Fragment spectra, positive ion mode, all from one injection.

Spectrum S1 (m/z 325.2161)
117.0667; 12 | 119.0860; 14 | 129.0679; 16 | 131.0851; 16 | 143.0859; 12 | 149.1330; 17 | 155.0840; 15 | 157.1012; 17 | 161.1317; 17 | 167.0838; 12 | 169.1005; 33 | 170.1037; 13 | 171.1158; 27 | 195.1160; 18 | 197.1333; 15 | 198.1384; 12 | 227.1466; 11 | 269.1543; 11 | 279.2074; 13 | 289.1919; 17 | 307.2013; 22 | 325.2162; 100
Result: The ion is C22H29O2+. Retention 8.2 min.

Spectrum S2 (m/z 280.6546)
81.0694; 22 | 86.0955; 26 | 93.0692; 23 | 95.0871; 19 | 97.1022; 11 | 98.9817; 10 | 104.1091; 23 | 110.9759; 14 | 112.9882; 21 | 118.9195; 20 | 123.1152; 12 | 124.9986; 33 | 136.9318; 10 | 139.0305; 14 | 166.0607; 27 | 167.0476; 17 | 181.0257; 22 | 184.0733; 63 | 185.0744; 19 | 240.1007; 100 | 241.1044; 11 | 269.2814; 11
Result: Reads as inorganic or metal-containing ion. A better scan would help confirm this. Estimated probability 0.78. Retention 7.9 min.

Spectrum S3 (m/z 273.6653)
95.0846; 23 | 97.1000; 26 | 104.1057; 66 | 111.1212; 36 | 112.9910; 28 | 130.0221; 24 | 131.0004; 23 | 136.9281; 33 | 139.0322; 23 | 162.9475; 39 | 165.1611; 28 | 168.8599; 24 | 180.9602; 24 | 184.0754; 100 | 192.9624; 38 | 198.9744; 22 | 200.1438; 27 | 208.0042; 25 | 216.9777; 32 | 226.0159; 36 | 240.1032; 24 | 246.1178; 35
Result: Reads as inorganic or metal-containing ion. A better scan would help confirm this. Estimated probability 0.78. Retention 8.3 min.

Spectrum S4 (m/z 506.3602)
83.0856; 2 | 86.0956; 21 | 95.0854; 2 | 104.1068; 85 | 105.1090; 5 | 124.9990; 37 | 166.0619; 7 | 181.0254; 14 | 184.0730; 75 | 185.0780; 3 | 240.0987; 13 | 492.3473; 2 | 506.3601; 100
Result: Tentatively the lipid LPC O-18:2 (C26H52NO6P, [M+H]+). Estimated probability 0.51. Retention 8.3 min.
Annotated peaks: 86.0956 = C5H12N+; 104.1068 = C5H14NO+; 124.9990 = C2H6O4P+; 166.0619 = C5H13NO3P+; 181.0254 = C5H10O5P+; 240.0987 = C8H19NO5P+; 506.3601 = precursor

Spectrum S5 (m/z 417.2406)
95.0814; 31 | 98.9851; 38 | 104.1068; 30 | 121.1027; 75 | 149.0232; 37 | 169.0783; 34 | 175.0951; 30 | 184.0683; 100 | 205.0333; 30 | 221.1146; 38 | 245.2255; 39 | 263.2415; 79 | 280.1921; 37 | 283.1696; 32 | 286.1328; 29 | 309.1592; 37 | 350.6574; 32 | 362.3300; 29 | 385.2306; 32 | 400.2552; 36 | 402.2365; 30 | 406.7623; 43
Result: Ion formula probably C21H38O6P+. A better scan would help confirm this. Some main peaks are unassigned, so the spectrum may be mixed. Retention 8.3 min.

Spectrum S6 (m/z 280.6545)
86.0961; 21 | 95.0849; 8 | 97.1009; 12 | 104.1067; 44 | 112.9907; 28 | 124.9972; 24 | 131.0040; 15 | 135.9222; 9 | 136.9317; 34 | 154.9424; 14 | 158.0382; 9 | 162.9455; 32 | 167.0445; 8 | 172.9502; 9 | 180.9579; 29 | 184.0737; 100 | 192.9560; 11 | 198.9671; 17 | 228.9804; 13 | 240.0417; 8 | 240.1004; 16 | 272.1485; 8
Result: Reads as inorganic or metal-containing ion. Estimated probability 0.80. Retention 8.1 min.

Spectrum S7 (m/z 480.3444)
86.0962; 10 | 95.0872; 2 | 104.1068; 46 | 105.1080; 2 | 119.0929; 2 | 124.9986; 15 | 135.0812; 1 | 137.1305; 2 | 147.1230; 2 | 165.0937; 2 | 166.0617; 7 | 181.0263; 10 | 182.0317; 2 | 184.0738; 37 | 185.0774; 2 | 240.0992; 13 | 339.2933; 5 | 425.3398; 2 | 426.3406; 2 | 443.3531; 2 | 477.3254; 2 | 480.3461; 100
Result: Tentatively the lipid LPC O-16:1 (C24H50NO6P, [M+H]+). A better scan would help confirm this. Estimated probability 0.69. Retention 8.2 min.
Annotated peaks: 86.0962 = C5H12N+; 104.1068 = C5H14NO+; 124.9986 = C2H6O4P+; 166.0617 = C5H13NO3P+; 181.0263 = C5H10O5P+; 240.0992 = C8H19NO5P+; 425.3398 = C22H50O5P+ (C2HNO lost); 480.3461 = precursor

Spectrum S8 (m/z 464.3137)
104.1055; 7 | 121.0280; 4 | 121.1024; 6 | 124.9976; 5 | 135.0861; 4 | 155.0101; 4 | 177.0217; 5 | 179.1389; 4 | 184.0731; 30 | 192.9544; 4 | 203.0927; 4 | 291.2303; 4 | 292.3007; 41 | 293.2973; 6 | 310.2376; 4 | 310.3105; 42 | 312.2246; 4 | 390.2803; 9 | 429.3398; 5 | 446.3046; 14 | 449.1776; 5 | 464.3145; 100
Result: The ion is C23H47NO6P+. Retention 8.3 min.

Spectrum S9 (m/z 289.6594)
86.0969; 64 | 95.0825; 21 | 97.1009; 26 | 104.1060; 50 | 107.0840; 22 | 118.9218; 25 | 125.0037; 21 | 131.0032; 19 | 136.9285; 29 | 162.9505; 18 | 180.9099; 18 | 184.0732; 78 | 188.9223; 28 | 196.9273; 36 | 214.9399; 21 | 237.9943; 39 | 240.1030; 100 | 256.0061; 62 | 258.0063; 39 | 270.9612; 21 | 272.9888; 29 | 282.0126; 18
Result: Fragments with one fitting formula: 86.0969 C5H12N+. Retention 8.1 min.

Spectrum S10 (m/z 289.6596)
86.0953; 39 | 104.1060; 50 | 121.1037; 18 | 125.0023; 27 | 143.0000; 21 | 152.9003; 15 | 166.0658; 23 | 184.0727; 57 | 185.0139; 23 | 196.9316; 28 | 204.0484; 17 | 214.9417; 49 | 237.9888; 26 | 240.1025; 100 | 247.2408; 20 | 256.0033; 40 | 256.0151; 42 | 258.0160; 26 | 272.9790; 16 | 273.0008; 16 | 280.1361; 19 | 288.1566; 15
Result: Fragments with one fitting formula: 86.0953 C5H12N+. Retention 8.0 min.

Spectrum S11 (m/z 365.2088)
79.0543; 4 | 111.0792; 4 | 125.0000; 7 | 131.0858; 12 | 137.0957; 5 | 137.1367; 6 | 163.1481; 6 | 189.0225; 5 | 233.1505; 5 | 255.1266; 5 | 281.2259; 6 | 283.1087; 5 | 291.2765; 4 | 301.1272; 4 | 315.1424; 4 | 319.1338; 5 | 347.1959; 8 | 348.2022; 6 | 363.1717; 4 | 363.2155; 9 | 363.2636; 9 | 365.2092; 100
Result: Ion formula probably C22H30NaO3+. Another ion of the same compound would help confirm this. Retention 8.0 min.

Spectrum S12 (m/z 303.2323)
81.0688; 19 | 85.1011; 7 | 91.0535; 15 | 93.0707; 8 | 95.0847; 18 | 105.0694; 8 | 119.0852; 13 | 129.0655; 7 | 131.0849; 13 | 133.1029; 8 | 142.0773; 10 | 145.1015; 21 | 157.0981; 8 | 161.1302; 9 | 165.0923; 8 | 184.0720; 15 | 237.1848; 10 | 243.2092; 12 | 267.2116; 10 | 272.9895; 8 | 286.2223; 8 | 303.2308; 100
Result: Mass differences fit 2 H2O to 267.2116. Fragments with one fitting formula: 145.1015 C11H13+, 131.0849 C10H11+, 119.0852 C9H11+, 105.0694 C8H9+, 95.0847 C7H11+, 91.0535 C7H7+, 85.1011 C6H13+, 81.0688 C6H9+. Often a marker: 91.0535 (benzyl or tropylium); isomers are possible. Retention 8.3 min.

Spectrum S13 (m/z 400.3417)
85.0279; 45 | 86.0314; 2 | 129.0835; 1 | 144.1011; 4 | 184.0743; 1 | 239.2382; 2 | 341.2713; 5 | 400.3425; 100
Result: The ion is C23H46NO4+. Class: Fatty Acyls. A better scan would help confirm this. Estimated probability 0.97. Retention 8.2 min.
Annotated peaks: 85.0279 = C4H5O2+; 144.1011 = C7H14NO2+; 400.3425 = precursor

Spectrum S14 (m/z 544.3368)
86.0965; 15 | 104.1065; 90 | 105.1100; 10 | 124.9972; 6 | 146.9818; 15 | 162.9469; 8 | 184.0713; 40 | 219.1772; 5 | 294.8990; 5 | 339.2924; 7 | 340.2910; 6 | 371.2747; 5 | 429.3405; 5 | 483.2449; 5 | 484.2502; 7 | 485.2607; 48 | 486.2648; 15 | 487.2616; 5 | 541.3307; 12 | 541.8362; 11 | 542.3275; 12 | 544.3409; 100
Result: Mass differences fit C3H9N to 485.2607. Fragments with one fitting formula: 104.1065 C5H14NO+, 86.0965 C5H12N+. Often a marker: 104.1065 (choline); isomers are possible. Retention 8.1 min.

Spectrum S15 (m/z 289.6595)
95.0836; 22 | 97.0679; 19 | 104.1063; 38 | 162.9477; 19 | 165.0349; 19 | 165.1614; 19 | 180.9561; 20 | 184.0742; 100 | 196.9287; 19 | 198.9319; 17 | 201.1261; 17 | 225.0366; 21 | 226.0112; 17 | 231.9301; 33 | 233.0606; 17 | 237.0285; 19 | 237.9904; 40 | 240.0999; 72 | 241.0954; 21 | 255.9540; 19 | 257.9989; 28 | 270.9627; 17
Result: Not annotated. Retention 8.0 min.

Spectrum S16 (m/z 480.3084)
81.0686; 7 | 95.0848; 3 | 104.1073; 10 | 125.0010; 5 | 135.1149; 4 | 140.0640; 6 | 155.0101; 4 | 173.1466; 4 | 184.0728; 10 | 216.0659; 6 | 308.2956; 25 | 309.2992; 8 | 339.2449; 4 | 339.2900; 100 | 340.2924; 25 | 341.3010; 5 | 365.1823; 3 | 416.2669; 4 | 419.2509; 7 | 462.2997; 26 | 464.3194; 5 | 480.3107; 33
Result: The ion is C23H47NO7P+. Class: Glycerophospholipids. A better scan would help confirm this. Estimated probability 0.97. Retention 8.0 min.
Annotated peaks: 81.0686 = C6H9+; 104.1073 = C5H14NO+; 339.2900 = C21H39O3+ (C2H8NO4P lost); 480.3107 = precursor

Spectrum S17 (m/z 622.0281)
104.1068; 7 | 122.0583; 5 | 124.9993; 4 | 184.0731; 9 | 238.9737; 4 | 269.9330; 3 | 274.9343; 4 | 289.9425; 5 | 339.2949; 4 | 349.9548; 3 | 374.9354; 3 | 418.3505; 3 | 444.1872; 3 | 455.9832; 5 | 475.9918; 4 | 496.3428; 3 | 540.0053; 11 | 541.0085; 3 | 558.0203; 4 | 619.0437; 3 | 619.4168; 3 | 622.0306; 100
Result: Fragments with one fitting formula: 104.1068 C5H14NO+. Often a marker: 104.1068 (choline); isomers are possible. Retention 8.0 min.

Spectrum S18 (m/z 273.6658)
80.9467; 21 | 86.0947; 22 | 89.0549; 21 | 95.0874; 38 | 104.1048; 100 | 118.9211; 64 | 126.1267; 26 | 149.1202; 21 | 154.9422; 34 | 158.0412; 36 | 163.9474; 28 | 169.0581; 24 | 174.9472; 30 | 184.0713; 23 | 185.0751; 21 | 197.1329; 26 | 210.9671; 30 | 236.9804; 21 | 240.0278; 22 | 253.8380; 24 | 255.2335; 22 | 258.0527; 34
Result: Reads as inorganic or metal-containing ion. A better scan would help confirm this. Estimated probability 0.71. Retention 8.3 min.

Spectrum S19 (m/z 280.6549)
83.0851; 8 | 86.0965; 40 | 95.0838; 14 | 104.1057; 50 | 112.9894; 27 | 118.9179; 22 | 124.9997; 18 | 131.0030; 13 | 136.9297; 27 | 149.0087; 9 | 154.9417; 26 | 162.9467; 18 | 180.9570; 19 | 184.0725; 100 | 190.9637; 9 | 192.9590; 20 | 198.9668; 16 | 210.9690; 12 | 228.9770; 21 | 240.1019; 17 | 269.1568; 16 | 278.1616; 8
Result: Reads as inorganic or metal-containing ion. A better scan would help confirm this. Estimated probability 0.78. Retention 8.1 min.

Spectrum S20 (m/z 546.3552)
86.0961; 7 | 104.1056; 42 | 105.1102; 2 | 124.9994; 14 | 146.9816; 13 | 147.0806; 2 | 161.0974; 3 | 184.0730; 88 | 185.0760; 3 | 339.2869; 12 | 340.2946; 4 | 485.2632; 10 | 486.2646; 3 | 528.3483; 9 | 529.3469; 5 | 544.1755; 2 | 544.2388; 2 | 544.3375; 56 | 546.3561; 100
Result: The ion is C28H53NO7P+. A better scan would help confirm this. Retention 8.0 min.

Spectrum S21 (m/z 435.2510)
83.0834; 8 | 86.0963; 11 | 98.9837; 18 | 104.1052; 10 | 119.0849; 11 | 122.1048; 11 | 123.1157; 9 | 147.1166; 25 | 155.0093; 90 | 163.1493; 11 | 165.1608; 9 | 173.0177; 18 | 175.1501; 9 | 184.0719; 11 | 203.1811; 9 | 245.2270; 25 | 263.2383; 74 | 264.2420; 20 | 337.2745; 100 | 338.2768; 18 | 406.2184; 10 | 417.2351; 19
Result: Mass differences fit H3PO4 to 337.2745. Fragments with one fitting formula: 147.1166 C11H15+, 123.1157 C9H15+, 119.0849 C9H11+, 86.0963 C5H12N+. Retention 8.3 min.

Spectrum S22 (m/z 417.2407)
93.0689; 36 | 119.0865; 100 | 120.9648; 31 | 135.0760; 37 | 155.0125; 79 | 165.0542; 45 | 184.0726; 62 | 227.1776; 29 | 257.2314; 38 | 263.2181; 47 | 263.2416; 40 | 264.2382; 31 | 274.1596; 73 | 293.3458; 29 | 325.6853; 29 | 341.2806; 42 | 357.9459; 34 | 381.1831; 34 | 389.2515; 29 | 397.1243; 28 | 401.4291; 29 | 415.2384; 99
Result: Fragments with one fitting formula: 93.0689 C7H9+. Retention 8.2 min.

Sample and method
Species: Homo sapiens
Mass spectrometer: maXis 4G
Preparation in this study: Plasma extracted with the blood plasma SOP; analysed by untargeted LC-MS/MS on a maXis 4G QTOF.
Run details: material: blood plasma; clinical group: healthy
Study: Nobel twin study blood plasma
